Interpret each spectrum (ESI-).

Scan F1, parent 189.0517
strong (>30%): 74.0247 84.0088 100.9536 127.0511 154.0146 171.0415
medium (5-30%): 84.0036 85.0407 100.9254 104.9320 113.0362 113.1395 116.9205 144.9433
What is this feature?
[M-H]- of C6H10N2O5; a weak lead is NC(CC(=O)O)C(=O)NCC(=O)O or something close to it. Class: Carboxylic acids and derivatives. Eluted at 570 s. Energy setting: 57.
Chance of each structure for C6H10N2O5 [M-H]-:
NC(CC(=O)O)C(=O)NCC(=O)O 62%
H-ASP(GLY-OH)-OH, NC(CC(=O)NCC(=O)O)C(=O)O 8%
something else 30%
Peaks:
m/z 74.0247 C2H4NO2-
m/z 84.0088 C3H2NO2-
m/z 85.0407 C3H5N2O-
m/z 113.0362 C4H5N2O2- (C2H4O3 lost)
m/z 127.0511 C5H7N2O2- (CH2O3 lost)
m/z 154.0146 C6H4NO4- (H2O + NH3 lost)
m/z 171.0415 C6H7N2O4- (H2O lost)

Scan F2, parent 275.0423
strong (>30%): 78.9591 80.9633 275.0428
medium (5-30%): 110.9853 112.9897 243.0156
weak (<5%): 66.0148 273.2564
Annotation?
Reads as inorganic or metal-containing ion. Eluted at 575 s. Energy setting: 57.

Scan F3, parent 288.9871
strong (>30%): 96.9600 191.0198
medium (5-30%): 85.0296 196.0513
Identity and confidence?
Best ion formula, uncertain: C6H9O11S-. Eluted at 599 s. Energy setting: 57.
Peaks:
m/z 85.0296 C4H5O2-
m/z 96.9600 HO4S-
m/z 191.0198 C6H7O7- (H2O4S lost)

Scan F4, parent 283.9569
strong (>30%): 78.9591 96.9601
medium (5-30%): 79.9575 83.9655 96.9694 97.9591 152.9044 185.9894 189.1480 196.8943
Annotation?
Unknown. Eluted at 601 s. Energy setting: 57.

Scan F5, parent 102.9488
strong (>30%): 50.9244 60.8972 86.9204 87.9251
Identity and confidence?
Reads as inorganic or metal-containing ion. Eluted at 678 s. Energy setting: 57.

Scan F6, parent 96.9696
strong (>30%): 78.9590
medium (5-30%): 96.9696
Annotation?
The ion is H2O4P-. Possibly formed in the source. Eluted at 689 s. Energy setting: 57.
Peaks:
m/z 78.9590 O3P- (H2O lost)
m/z 96.9696 precursor

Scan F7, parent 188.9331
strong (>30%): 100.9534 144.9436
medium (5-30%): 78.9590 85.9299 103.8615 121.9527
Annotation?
Reads as inorganic or metal-containing ion. Eluted at 704 s. Energy setting: 57.

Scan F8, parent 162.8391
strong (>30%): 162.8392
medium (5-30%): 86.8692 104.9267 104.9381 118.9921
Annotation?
Reads as inorganic or metal-containing ion. Eluted at 719 s. Energy setting: 57.

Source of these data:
Organism or sample type: Homo sapiens
Instrument: Thermo Q Exactive HF hybrid Orbitrap
Study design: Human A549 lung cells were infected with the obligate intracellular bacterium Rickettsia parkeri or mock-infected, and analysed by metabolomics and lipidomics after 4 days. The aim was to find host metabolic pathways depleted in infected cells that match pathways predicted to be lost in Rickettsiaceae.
Material: A549 cells
Strain: A549
Time: 4 days
Treatment: mock infection (DMEM only)
Sample metadata: genotype: Human
Project: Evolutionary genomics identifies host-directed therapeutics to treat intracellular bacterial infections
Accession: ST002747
